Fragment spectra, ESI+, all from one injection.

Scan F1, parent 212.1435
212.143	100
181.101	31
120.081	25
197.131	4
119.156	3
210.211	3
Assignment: By mass alone: 120.081 C8H10N+. Often a marker: 120.081 (phenylalanine immonium); isomers are possible. Formula: undetermined. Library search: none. Retention time: 11.5 min.

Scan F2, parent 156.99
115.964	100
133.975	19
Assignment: Likely inorganic or metal-containing ion. This scan alone may not settle the call. Estimated probability 0.60. Retention time: 11.5 min.

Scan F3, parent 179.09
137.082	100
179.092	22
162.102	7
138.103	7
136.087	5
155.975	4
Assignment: Formula: undetermined. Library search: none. Retention time: 11.5 min.

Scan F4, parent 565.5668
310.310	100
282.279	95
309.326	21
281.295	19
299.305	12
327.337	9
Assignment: Formula: undetermined. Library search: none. Retention time: 11.5 min.

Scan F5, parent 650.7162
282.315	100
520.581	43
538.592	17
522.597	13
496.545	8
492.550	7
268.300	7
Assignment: Formula: undetermined. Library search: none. Retention time: 11.5 min.

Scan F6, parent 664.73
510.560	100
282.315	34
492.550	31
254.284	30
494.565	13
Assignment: Formula: undetermined. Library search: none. Retention time: 11.5 min.

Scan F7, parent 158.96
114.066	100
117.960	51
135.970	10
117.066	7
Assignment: Likely inorganic or metal-containing ion. This scan alone may not settle the call. Estimated probability 0.70. Retention time: 11.5 min.

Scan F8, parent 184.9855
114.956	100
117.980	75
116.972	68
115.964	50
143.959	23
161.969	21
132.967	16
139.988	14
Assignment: Likely inorganic or metal-containing ion. Estimated probability 0.80. Retention time: 11.6 min.

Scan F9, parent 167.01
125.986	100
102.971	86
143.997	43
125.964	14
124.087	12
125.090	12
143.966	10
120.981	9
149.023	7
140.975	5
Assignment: Reads as calcium adduct ion (CaC3H8N2O2Na+). Estimated probability 0.69. Retention time: 11.6 min.

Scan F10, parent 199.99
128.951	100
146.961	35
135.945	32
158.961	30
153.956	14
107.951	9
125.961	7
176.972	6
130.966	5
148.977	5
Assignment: Likely inorganic or metal-containing ion. Estimated probability 0.80. Retention time: 11.6 min.

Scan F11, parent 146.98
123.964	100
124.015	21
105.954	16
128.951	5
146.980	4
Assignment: Likely inorganic or metal-containing ion. Estimated probability 0.80. Retention time: 11.6 min.

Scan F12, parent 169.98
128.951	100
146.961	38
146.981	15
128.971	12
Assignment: Likely inorganic or metal-containing ion. Estimated probability 0.80. Retention time: 11.6 min.

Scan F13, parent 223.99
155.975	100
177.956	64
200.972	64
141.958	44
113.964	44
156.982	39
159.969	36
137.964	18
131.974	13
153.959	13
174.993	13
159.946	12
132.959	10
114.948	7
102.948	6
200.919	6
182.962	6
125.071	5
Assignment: Likely inorganic or metal-containing ion. Estimated probability 0.80. Retention time: 11.6 min.

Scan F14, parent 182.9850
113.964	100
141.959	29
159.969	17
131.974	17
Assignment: Likely inorganic or metal-containing ion. Estimated probability 0.80. Retention time: 11.7 min.

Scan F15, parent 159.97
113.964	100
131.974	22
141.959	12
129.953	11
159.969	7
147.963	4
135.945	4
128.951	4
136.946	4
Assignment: Likely inorganic or metal-containing ion. Estimated probability 0.80. Retention time: 11.7 min.

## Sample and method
MS platform: qExactive
Study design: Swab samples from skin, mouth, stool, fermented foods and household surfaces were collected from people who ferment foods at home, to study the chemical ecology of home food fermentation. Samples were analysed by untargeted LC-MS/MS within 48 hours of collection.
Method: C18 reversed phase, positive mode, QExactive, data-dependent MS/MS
Run type: blank
Study: Fermentation Festival Samples GNPS
